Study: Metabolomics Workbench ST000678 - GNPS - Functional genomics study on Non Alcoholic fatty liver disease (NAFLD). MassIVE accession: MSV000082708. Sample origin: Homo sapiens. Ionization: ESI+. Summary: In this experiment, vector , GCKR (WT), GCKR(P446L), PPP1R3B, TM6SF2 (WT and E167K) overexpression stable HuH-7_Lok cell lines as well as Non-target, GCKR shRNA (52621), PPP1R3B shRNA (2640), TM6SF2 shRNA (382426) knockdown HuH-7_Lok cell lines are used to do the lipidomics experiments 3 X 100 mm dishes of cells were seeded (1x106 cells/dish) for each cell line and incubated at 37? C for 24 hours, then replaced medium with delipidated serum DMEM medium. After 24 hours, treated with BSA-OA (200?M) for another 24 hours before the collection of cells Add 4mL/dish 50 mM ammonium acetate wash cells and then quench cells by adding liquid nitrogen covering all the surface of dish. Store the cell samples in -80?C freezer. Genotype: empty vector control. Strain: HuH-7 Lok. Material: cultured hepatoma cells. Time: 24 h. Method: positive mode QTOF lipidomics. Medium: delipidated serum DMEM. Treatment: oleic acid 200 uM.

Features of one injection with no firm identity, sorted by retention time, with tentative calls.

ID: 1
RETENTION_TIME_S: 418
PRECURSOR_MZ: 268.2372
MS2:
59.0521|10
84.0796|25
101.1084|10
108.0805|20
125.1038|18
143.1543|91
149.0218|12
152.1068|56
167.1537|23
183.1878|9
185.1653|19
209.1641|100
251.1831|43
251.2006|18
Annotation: By mass alone: 167.1537 C10H19N2+, 152.1068 C9H14NO+, 143.1543 C8H19N2+, 108.0805 C7H10N+.

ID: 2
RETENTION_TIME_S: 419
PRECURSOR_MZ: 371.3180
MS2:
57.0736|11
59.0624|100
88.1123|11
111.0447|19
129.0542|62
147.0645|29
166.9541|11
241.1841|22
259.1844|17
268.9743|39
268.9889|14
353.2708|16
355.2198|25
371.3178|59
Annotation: By mass alone: 129.0542 C6H9O3+, 88.1123 C5H14N+.

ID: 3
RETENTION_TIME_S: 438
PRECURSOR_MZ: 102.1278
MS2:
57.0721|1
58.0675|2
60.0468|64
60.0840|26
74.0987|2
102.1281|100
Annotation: Tentative composition C6H16N+.

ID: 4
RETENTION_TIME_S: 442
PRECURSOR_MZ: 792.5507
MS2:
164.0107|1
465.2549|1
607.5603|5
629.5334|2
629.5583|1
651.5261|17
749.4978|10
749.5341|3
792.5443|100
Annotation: Tentative composition C43H80NNaO8P+.

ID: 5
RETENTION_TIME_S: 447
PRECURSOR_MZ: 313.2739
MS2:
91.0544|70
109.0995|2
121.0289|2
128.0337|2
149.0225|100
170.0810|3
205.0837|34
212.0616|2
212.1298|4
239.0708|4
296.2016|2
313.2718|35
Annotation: Ion formula C19H37O3+; adduct and structure open. This scan alone may not settle the call.

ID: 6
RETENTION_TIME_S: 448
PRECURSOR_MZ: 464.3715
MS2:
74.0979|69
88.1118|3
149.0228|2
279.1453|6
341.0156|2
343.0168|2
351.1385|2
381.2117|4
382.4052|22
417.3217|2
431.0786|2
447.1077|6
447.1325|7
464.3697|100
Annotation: Tentative composition C28H50NO4+. This scan alone may not settle the call.

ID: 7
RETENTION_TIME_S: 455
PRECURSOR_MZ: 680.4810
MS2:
383.1409|3
439.2037|8 C26H32O4P+
495.2656|20 C30H40O4P+ (loss of C12H27N)
551.3287|29 C34H48O4P+ (loss of C8H19N)
607.3910|49 C38H56O4P+ (loss of C4H11N)
661.3359|2
663.4535|100 C42H64O4P+ (loss of NH3)
680.4797|14 C42H67NO4P+ precursor
Annotation: [M+NH4]+ of C42H63O4P; best candidate, uncertain: Tris(2,4-di-tert-butylphenyl)phosphate, CC(C)(C)c1ccc(OP(=O)(Oc2ccc(C(C)(C)C)cc2C(C)(C)C)Oc2ccc(C(C)(C)C)cc2C(C)(C)C)c(C(C)(C)C)c1. Likely class: Organic phosphoric acids and derivatives.
Possible structures for C42H63O4P [M+NH4]+ (probability): Tris(2,4-di-tert-butylphenyl)phosphate, CC(C)(C)c1ccc(OP(=O)(Oc2ccc(C(C)(C)C)cc2C(C)(C)C)Oc2ccc(C(C)(C)C)cc2C(C)(C)C)c(C(C)(C)C)c1: 59%; tris(3,5-ditert-butylphenyl) phosphate, CC(C)(C)c1cc(OP(=O)(Oc2cc(C(C)(C)C)cc(C(C)(C)C)c2)Oc2cc(C(C)(C)C)cc(C(C)(C)C)c2)cc(C(C)(C)C)c1: 4%; not listed: 37%

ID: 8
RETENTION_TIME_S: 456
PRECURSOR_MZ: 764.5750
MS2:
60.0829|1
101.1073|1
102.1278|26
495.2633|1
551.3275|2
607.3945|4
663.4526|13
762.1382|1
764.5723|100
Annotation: By mass alone: 102.1278 C6H16N+, 101.1073 C5H13N2+.

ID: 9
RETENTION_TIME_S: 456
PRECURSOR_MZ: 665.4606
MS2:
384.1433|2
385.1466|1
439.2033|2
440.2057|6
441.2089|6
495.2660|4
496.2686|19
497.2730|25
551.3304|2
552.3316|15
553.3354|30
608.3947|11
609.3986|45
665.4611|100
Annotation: Tentative composition C42H64O4P+. What was isolated is the M+2 isotope of that ion.

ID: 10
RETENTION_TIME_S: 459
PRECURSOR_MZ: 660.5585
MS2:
131.0881|1
171.1214|2
185.1340|1
203.1777|3
245.2273|2
265.2637|1
269.2284|7
287.2374|12
337.2783|3
339.2904|59 C24H37N+•
361.2753|13 C26H35N+•
625.5252|15
643.5251|24 C41H71O5+ (loss of NH3)
660.5517|100 C41H74NO5+ precursor
Annotation: Ion formula C41H74NO5+; adduct and structure open. Likely class: Glycerolipids. This scan alone may not settle the call.

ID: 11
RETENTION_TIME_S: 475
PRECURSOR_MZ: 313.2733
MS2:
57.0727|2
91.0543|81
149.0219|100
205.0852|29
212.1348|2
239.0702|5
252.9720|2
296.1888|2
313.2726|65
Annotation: Tentative composition C19H37O3+. This scan alone may not settle the call.

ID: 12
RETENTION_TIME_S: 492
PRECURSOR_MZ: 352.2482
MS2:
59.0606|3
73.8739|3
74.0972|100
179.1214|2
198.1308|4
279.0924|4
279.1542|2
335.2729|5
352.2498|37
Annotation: Ion formula C20H34NO4+; adduct and structure open. This scan alone may not settle the call.

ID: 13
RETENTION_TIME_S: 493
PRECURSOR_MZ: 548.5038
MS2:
107.0488|13 C7H7O+
121.0643|2
149.0590|35 C9H9O2+
163.1089|3
167.0701|20 C9H11O3+
205.1155|3
219.1777|3
419.3515|81 C27H47O3+ (loss of C8H19N)
475.4150|84 C31H55O3+ (loss of C4H11N)
531.4753|15 C35H63O3+ (loss of NH3)
531.5113|3
548.5037|100 C35H66NO3+ precursor
Annotation: Likely Irganox 1076, CCCCCCCCCCCCCCCCCCOC(=O)CCc1cc(C(C)(C)C)c(O)c(C(C)(C)C)c1 or a close isomer (C35H62O3, [M+NH4]+). Likely class: Fatty Acyls.
Possible structures for C35H62O3 [M+NH4]+ (probability): Irganox 1076, CCCCCCCCCCCCCCCCCCOC(=O)CCc1cc(C(C)(C)C)c(O)c(C(C)(C)C)c1: 77%; octadecyl 3-(2,3-ditert-butyl-4-hydroxyphenyl)propanoate, CCCCCCCCCCCCCCCCCCOC(=O)CCc1ccc(O)c(C(C)(C)C)c1C(C)(C)C: 3%; not listed: 20%

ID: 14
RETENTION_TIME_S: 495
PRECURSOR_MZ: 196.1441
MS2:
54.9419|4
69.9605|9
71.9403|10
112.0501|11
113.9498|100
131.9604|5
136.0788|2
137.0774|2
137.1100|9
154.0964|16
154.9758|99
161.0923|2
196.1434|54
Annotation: Precursor loses C3H6 to 154.0964. By mass alone: 154.0964 C7H12N3O+, 112.0501 C4H6N3O+.

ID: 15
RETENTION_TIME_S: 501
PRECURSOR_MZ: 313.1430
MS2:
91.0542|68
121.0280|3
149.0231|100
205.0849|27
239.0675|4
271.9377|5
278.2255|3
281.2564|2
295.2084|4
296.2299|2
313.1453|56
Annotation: Candidate ion formulas, none certain: C19H21O4+ (57% of fragment height); C14H22ClN4O2+ (69% of fragment height). Top candidate: [M+H]+ of C19H20O4. Assuming C19H21O4+: fragment formulas: 205.0849 C12H13O3+, 149.0231 C8H5O3+, 91.0542 C7H7+.

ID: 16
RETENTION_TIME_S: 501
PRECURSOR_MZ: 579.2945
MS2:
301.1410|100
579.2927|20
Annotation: Tentative composition C32H44NaO8+. This scan alone may not settle the call.

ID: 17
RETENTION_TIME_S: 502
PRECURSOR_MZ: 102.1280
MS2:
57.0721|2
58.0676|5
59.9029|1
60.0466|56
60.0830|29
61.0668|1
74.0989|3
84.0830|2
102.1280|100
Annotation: Tentative composition C6H16N+.

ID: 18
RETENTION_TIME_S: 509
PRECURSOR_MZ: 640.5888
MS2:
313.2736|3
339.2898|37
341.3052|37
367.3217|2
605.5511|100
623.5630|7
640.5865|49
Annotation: Ion formula C39H78NO5+; adduct and structure open.

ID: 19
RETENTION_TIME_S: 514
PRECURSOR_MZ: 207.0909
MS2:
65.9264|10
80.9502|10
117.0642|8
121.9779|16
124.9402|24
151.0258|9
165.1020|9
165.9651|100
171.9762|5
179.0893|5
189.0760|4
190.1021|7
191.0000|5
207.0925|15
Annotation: Reads as inorganic or metal-containing ion.

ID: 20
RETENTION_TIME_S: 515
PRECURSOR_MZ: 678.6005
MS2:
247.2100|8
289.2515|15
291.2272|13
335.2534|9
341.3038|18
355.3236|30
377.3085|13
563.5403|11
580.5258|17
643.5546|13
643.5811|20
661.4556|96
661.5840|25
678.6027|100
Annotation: Tentative composition C42H80NO5+. This scan alone may not settle the call.

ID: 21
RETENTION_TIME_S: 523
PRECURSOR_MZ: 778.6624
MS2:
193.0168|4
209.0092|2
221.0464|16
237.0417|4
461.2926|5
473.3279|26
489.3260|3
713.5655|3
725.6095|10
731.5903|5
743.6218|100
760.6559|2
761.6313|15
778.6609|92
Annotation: Precursor loses NH3 to 761.6313, H2O + NH3 to 743.6218.

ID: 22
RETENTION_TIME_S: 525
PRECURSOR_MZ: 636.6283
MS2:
238.2540|3
250.2524|26 C17H32N+
264.2688|7 C18H34N+
268.2635|4
588.6063|2
600.6039|8 C41H78NO+ (loss of 2 H2O)
601.5205|5
618.6180|100 C41H80NO2+ (loss of H2O)
619.4333|2
636.6279|38 C41H82NO3+ precursor
Annotation: A weak lead: Cer 41:1;O2, C41H81NO3, [M+H]+.

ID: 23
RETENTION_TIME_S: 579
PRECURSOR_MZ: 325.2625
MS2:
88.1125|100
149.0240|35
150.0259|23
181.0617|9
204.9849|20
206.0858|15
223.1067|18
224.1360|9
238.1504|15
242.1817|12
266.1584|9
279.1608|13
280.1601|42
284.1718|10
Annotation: By mass alone: 88.1125 C5H14N+.

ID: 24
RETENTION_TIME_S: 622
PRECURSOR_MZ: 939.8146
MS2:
59.0622|3
854.7223|56 C54H96NO6+ (loss of C5H11N)
879.7449|19
881.7498|10
895.7349|1
939.8107|100 C59H107N2O6+ precursor
Annotation: Tentative composition C59H107N2O6+. Another ion of the same compound would help confirm this.

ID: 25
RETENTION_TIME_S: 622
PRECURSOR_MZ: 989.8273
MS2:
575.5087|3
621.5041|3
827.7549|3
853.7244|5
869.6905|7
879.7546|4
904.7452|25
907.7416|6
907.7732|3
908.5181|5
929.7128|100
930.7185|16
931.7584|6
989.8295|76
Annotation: Tentative composition C63H109N2O6+. Another ion of the same compound would help confirm this.

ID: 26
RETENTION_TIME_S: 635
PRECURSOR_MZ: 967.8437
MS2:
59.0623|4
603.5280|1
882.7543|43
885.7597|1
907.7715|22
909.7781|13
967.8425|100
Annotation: Ion formula C61H111N2O6+; adduct and structure open. Another ion of the same compound would help confirm this.

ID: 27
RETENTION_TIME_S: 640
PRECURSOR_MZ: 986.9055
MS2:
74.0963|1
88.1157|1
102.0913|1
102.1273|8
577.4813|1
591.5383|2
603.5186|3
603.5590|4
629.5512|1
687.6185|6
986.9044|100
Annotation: Tentative composition C63H118NO6+. What was isolated is the M+2 isotope of that ion.

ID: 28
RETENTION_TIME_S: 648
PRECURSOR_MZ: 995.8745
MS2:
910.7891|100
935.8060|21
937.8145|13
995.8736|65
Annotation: Ion formula C63H115N2O6+; adduct and structure open. Another ion of the same compound would help confirm this.

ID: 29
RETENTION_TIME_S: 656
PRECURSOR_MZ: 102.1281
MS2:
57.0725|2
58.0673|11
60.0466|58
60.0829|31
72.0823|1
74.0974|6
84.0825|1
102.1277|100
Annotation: Tentative composition C6H16N+.
